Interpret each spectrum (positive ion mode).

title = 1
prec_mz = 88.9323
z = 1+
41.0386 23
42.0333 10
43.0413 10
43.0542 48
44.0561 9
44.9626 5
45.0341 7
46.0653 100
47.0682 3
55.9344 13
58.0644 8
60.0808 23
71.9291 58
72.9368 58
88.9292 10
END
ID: Reads as iron adduct ion (FeHO2+). Estimated probability 0.97.

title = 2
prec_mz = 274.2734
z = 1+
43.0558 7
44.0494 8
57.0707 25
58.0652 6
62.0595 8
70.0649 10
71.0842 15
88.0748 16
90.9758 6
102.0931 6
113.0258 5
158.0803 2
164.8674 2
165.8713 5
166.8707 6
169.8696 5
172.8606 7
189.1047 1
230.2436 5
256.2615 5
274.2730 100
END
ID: C16H36NO2+; most likely C16H35NO2 as [M+H]+. No structure assigned. Estimated probability 0.84.
Assigned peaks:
274.2730 precursor
256.2615 C16H34NO+
88.0748 C4H10NO+
70.0649 C4H8N+
62.0595 C2H8NO+
58.0652 C3H8N+
57.0707 C4H9+
44.0494 C2H6N+
Candidates, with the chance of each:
0.29 Lauryldiethanolamine, CCCCCCCCCCCCN(CCO)CCO as [M+H]+
0.05 Palmitic acid, CCCCCCCCCCCCCCCC(=O)O as [M+NH4]+
0.66 other

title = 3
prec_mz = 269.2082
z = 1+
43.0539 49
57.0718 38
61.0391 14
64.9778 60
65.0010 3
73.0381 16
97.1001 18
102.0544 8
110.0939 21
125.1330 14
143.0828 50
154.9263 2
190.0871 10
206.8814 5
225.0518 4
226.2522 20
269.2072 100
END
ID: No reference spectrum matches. Formula: undetermined. By mass alone: 97.1001 C7H13+, 43.0539 C3H7+.

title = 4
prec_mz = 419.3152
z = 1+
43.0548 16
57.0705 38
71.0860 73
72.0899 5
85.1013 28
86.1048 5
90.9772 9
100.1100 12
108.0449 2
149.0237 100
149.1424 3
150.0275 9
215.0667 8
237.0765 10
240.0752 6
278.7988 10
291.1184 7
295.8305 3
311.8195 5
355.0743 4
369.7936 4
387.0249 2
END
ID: Tentative composition C26H43O4+. The call may need more than this one scan. Estimated probability 0.74.
Assigned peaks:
149.0237 C8H5O3+
85.1013 C6H13+
71.0860 C5H11+
57.0705 C4H9+
43.0548 C3H7+

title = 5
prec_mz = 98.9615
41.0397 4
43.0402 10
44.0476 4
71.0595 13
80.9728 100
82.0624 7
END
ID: Likely inorganic or metal-containing ion. Estimated probability 0.80.

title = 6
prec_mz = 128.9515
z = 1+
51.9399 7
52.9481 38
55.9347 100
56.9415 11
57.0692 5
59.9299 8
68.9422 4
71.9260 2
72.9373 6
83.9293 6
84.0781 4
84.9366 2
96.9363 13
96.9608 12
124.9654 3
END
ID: Likely inorganic or metal-containing ion. Estimated probability 0.80.

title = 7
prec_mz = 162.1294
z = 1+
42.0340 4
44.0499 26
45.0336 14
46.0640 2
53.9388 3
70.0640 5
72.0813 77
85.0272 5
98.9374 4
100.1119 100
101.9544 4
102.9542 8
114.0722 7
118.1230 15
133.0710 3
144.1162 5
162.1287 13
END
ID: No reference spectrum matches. Formula: undetermined. By mass alone: 100.1119 C6H14N+, 44.0499 C2H6N+.

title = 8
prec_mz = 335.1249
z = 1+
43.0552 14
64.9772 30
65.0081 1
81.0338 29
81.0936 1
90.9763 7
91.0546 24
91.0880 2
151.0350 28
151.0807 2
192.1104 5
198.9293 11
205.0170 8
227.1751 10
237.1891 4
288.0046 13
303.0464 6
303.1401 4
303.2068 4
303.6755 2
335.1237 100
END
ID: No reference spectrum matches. Formula: undetermined. By mass alone: 91.0546 C7H7+, 81.0338 C5H5O+.

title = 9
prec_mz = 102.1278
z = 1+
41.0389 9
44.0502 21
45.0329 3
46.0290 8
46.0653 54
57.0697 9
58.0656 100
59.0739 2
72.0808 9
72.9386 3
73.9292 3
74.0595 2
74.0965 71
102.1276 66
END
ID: Likely Triethylamine, CCN(CC)CC (C6H15N, [M+H]+). Class: Organonitrogen compounds. Estimated probability 0.80.
Assigned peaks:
102.1276 precursor
74.0965 C4H12N+
72.0808 C4H10N+
58.0656 C3H8N+
57.0697 C4H9+
46.0653 C2H8N+
44.0502 C2H6N+
41.0389 C3H5+
Candidates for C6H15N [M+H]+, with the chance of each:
0.80 Triethylamine, CCN(CC)CC
0.20 other

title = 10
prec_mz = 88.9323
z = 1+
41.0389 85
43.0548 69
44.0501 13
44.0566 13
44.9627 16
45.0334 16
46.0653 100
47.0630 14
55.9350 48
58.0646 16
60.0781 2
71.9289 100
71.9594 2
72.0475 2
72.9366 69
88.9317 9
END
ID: Reads as iron adduct ion (FeHO2+). Estimated probability 0.97.

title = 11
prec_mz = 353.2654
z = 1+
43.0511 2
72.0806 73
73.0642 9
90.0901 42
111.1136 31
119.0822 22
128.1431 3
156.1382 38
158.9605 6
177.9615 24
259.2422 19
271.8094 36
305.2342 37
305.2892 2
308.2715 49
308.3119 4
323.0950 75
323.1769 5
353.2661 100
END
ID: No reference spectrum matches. Formula: undetermined. By mass alone: 90.0901 C4H12NO+, 72.0806 C4H10N+.

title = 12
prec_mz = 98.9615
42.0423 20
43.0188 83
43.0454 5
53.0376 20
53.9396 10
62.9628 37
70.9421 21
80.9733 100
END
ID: Likely inorganic or metal-containing ion. Estimated probability 0.80.

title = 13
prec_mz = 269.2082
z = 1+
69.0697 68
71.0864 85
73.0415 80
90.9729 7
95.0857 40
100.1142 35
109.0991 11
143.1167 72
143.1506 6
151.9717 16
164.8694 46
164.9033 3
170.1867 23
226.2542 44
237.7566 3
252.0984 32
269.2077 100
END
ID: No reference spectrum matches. Formula: undetermined. By mass alone: 71.0864 C5H11+, 69.0697 C5H9+.

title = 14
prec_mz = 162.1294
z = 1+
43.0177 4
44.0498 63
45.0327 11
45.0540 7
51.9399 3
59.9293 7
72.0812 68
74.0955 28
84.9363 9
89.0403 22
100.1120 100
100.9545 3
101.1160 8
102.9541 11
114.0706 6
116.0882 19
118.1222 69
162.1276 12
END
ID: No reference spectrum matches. Formula: undetermined. Precursor loses C2H6O to 116.0882. By mass alone: 100.1120 C6H14N+, 74.0955 C4H12N+, 44.0498 C2H6N+.

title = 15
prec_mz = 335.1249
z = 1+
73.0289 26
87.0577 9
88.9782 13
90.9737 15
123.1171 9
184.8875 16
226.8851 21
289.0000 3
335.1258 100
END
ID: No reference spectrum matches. Formula: undetermined. By mass alone: 123.1171 C9H15+, 73.0289 C3H5O2+.

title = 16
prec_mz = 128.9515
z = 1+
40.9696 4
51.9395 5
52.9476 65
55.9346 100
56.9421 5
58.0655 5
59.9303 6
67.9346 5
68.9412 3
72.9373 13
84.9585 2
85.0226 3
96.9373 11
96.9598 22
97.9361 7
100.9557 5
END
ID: Likely inorganic or metal-containing ion. Estimated probability 0.80.

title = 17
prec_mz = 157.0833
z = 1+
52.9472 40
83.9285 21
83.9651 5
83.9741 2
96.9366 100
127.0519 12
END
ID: Likely inorganic or metal-containing ion. Estimated probability 0.80.

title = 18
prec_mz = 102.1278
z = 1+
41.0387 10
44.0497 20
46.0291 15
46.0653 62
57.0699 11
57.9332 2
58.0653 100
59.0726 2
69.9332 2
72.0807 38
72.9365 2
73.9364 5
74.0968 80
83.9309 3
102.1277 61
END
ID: Likely Triethylamine, CCN(CC)CC (C6H15N, [M+H]+). Class: Organonitrogen compounds. Estimated probability 0.80.
Assigned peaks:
102.1277 precursor
74.0968 C4H12N+
72.0807 C4H10N+
58.0653 C3H8N+
57.0699 C4H9+
46.0653 C2H8N+
44.0497 C2H6N+
41.0387 C3H5+
Candidates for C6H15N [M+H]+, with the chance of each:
0.80 Triethylamine, CCN(CC)CC
0.20 other

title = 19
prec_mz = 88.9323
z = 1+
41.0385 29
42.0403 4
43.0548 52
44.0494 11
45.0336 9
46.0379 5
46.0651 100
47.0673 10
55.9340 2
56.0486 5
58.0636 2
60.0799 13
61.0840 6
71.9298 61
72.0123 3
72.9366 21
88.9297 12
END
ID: Reads as iron adduct ion (FeHO2+). Estimated probability 0.97.

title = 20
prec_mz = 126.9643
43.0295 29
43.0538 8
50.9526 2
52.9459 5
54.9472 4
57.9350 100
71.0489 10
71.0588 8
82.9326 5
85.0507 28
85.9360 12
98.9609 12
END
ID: Likely inorganic or metal-containing ion. Estimated probability 0.80.

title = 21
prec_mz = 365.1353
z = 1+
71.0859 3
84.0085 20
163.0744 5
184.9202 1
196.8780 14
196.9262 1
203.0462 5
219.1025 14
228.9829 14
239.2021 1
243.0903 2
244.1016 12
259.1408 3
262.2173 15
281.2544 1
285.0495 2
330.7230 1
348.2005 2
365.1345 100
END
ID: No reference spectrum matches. Formula: undetermined. By mass alone: 84.0085 C3H2NO2+, 71.0859 C5H11+.

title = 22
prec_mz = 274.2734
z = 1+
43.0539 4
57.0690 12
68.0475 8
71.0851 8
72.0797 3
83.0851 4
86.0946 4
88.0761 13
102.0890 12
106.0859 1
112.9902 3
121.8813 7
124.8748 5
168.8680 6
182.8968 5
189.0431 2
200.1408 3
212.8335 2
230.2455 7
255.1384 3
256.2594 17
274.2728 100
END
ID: Ion formula C16H36NO2+; adduct and structure open.

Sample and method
Source: Homo sapiens
Instrument: 6545 Q-TOF LC/MS
Study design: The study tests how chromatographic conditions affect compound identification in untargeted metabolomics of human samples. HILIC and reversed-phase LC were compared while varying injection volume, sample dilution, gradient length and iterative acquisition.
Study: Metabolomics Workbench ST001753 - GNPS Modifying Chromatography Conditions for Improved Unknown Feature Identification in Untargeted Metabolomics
Tags: GNPS
